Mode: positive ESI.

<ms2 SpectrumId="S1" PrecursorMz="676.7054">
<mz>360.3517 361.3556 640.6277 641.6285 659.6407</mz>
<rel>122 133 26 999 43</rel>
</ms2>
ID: Likely inorganic or metal-containing ion. Estimated probability 0.80. Retention time: 554 s.

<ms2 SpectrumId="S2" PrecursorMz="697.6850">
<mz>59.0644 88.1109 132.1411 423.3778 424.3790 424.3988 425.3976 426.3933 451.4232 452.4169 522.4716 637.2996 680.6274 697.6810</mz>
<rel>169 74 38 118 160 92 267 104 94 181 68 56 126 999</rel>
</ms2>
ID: Best ion formula, uncertain: C43H89N2O4+. Another ion of the same compound would help confirm this. Retention time: 574 s.

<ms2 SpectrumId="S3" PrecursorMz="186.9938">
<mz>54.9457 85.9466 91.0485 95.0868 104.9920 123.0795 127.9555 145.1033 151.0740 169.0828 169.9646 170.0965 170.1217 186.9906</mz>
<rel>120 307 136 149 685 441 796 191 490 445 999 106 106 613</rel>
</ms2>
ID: Unknown. Retention time: 584 s.

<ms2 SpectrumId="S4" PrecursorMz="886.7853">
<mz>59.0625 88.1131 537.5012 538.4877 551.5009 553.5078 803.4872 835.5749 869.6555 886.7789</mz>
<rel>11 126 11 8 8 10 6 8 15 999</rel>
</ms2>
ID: Best ion formula, uncertain: C56H104NO6+. Estimated probability 0.81. Retention time: 586 s.
Fragment ions: 537.5012 = C38H65O+; 551.5009 = C35H67O4+; 886.7789 = precursor

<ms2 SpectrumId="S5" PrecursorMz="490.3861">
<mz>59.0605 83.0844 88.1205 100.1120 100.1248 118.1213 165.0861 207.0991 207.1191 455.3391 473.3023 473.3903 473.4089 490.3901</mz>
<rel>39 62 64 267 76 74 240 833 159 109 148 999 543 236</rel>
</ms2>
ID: Low-mass fragments fit 100.1120 C6H14N+, 83.0844 C6H11+. Retention time: 587 s.

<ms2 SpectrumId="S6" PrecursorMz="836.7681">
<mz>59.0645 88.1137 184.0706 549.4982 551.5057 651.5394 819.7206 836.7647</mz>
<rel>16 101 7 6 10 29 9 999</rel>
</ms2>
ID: Composition C52H102NO6+; not identified further. This scan alone may not settle the call. Retention time: 587 s.

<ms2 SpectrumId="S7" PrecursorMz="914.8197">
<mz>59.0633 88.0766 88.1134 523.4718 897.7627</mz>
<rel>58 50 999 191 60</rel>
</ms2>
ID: Best ion formula, uncertain: C58H108NO6+. This scan alone may not settle the call. Retention time: 601 s.

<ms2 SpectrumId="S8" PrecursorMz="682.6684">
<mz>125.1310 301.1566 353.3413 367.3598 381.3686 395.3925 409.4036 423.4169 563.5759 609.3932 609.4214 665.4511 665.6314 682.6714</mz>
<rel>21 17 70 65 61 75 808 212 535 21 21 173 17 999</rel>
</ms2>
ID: Candidate ion formulas, none certain: C43H88NO4+ (52% of fragment height). Retention time: 612 s.

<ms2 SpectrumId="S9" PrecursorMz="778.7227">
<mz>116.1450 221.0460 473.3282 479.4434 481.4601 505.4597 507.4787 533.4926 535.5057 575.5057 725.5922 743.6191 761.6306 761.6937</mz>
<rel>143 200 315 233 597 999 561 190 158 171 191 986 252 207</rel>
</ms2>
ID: Ion C49H96NO5+, likely [M+NH4]+ of C49H92O5; structure open. Estimated probability 0.89. Retention time: 615 s.
Fragment ions: 479.4434 = C31H59O3+; 481.4601 = C31H61O3+; 505.4597 = C33H61O3+; 507.4787 = C33H63O3+; 533.4926 = C35H65O3+; 535.5057 = C35H67O3+

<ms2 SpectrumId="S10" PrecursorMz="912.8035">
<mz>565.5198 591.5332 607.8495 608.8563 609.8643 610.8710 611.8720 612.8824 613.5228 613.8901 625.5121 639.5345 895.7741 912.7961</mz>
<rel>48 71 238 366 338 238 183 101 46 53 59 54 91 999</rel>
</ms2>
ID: Best ion formula, uncertain: C58H106NO6+. Retention time: 623 s.

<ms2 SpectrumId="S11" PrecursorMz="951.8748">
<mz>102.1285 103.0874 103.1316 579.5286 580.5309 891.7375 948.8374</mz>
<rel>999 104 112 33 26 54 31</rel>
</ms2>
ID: Low-mass fragments fit 103.0874 C4H11N2O+, 102.1285 C6H16N+. Retention time: 651 s.

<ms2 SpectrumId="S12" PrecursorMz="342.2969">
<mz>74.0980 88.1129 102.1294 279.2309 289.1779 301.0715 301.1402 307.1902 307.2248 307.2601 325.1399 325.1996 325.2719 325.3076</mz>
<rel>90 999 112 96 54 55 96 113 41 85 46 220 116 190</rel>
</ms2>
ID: Precursor loses NH3 to 325.2719. Low-mass fragments fit 88.1129 C5H14N+. Retention time: 732 s.

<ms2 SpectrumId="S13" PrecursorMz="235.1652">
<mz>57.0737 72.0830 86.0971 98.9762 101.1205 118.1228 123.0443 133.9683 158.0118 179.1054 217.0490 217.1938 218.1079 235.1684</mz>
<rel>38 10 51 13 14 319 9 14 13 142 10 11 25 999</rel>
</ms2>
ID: Low-mass fragments fit 118.1228 C6H16NO+, 86.0971 C5H12N+. Possible markers: 86.0971 (leucine or isoleucine immonium). Retention time: 737 s.

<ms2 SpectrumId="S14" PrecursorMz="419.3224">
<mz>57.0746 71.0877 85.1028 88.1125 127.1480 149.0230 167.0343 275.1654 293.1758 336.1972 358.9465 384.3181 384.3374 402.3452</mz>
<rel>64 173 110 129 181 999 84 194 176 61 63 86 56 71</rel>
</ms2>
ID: Low-mass fragments fit 127.1480 C9H19+, 88.1125 C5H14N+. Retention time: 742 s.

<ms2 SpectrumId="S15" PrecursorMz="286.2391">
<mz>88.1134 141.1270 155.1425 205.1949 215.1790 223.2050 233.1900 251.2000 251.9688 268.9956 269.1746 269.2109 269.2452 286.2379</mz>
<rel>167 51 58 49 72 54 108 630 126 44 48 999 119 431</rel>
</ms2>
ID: Best ion formula, uncertain: C16H32NO3+. Estimated probability 0.80. Retention time: 745 s.
Fragment ions: 141.1270 = C9H17O+ loss of C7H15NO2; 155.1425 = C10H19O+ loss of C6H13NO2; 205.1949 = C15H25+ loss of CH7NO3; 215.1790 = C16H23+ loss of H9NO3; 223.2050 = C15H27O+ loss of CH5NO2; 233.1900 = C16H25O+ loss of 2 H2O + NH3; 251.2000 = C16H27O2+ loss of H2O + NH3; 269.2109 = C16H29O3+ loss of NH3; 286.2379 = precursor

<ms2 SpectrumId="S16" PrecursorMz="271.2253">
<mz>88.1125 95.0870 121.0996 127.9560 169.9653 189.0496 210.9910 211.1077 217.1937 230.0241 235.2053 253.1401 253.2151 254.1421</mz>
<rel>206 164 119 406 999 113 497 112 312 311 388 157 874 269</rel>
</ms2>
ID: Precursor loses H2O to 253.2151, 2 H2O to 235.2053, 3 H2O to 217.1937. Retention time: 763 s.

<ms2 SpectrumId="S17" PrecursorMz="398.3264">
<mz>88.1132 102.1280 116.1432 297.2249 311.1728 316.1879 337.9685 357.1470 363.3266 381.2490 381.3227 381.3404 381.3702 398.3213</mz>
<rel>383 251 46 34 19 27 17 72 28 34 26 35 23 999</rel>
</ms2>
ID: Low-mass fragments fit 116.1432 C7H18N+, 102.1280 C6H16N+. Retention time: 767 s.

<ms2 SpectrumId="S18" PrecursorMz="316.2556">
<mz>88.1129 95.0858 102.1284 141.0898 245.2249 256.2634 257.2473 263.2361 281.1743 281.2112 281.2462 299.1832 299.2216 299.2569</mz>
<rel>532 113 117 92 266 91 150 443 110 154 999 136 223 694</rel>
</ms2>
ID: Low-mass fragments fit 102.1284 C6H16N+, 95.0858 C7H11+, 88.1129 C5H14N+. Retention time: 770 s.

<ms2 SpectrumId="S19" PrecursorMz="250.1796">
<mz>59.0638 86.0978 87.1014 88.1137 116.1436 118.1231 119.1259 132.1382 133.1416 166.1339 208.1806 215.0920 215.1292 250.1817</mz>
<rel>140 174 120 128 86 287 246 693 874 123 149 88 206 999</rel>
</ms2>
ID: Low-mass fragments fit 132.1382 C7H18NO+, 118.1231 C6H16NO+, 116.1436 C7H18N+. Retention time: 776 s.

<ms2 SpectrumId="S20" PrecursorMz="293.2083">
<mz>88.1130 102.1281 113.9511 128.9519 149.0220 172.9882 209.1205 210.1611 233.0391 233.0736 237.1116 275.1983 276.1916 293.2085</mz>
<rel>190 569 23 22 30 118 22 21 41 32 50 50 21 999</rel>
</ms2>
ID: Low-mass fragments fit 102.1281 C6H16N+, 88.1130 C5H14N+. Retention time: 782 s.

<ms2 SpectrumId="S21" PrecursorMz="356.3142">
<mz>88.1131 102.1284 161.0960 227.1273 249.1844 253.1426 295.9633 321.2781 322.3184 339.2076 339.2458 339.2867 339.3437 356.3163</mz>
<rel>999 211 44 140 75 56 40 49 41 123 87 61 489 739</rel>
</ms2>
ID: Low-mass fragments fit 102.1284 C6H16N+, 88.1131 C5H14N+. Retention time: 793 s.

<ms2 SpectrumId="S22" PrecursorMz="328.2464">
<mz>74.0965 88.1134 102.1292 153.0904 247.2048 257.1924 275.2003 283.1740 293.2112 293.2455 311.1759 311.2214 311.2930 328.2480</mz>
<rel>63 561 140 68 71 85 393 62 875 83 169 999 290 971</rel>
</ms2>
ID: Best ion formula, uncertain: C18H34NO4+. Estimated probability 0.78. Retention time: 824 s.
Fragment ions: 153.0904 = C9H13O2+ loss of C9H21NO2; 247.2048 = C17H27O+ loss of CH7NO3; 275.2003 = C18H27O2+ loss of 2 H2O + NH3; 293.2112 = C18H29O3+ loss of H2O + NH3; 311.2214 = C18H31O4+ loss of NH3; 328.2480 = precursor

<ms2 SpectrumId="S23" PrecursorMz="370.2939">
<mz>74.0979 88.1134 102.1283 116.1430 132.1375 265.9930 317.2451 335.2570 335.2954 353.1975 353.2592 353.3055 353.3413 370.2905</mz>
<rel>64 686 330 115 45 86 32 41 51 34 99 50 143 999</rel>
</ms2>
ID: Low-mass fragments fit 132.1375 C7H18NO+, 116.1430 C7H18N+, 102.1283 C6H16N+. Retention time: 845 s.

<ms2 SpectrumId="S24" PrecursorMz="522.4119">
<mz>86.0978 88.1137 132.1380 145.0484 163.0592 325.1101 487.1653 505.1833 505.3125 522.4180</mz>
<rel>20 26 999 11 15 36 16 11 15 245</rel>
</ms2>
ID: Low-mass fragments fit 132.1380 C7H18NO+. Candidate ion formulas, none certain: C31H56NO5+ (54% of fragment height). Retention time: 864 s.

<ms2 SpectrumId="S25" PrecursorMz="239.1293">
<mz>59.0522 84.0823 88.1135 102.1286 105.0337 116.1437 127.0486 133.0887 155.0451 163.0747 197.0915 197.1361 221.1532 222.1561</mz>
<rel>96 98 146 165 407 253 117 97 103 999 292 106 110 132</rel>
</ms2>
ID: Low-mass fragments fit 102.1286 C6H16N+. Retention time: 873 s.

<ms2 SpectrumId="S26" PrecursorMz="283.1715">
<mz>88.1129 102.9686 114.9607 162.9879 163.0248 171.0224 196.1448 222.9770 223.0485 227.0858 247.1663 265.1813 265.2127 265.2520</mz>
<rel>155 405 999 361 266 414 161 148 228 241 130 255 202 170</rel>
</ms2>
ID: No annotation. Retention time: 908 s.

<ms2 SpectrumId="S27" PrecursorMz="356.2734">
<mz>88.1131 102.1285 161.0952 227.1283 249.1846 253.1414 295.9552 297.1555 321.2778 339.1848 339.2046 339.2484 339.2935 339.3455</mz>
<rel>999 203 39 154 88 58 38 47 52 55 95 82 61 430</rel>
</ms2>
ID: Low-mass fragments fit 102.1285 C6H16N+, 88.1131 C5H14N+. Retention time: 954 s.

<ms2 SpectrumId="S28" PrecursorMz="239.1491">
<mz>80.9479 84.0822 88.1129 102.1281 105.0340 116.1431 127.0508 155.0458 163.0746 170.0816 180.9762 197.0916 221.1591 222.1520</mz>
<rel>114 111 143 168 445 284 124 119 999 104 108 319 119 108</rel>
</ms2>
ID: Low-mass fragments fit 116.1431 C7H18N+, 102.1281 C6H16N+, 88.1129 C5H14N+. Retention time: 981 s.

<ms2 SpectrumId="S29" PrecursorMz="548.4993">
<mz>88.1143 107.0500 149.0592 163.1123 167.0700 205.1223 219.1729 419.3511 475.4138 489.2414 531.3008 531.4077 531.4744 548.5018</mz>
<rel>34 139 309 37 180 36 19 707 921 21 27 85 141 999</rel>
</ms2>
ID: Likely Irganox 1076, CCCCCCCCCCCCCCCCCCOC(=O)CCc1cc(C(C)(C)C)c(O)c(C(C)(C)C)c1 or a close isomer (C35H62O3, [M+NH4]+). Estimated probability 0.87. Retention time: 984 s.
Chance of each structure for C35H62O3 [M+NH4]+: Irganox 1076, CCCCCCCCCCCCCCCCCCOC(=O)CCc1cc(C(C)(C)C)c(O)c(C(C)(C)C)c1 (0.39); octadecyl 3-(2,3-ditert-butyl-4-hydroxyphenyl)propanoate, CCCCCCCCCCCCCCCCCCOC(=O)CCc1ccc(O)c(C(C)(C)C)c1C(C)(C)C (0.03); none of these (0.58)
Fragment ions: 107.0500 = C7H7O+; 149.0592 = C9H9O2+; 163.1123 = C11H15O+; 167.0700 = C9H11O3+; 419.3511 = C27H47O3+ loss of C8H19N; 475.4138 = C31H55O3+ loss of C4H11N; 531.4744 = C35H63O3+ loss of NH3; 548.5018 = precursor

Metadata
This injection: run type: pooled QC
Dataset: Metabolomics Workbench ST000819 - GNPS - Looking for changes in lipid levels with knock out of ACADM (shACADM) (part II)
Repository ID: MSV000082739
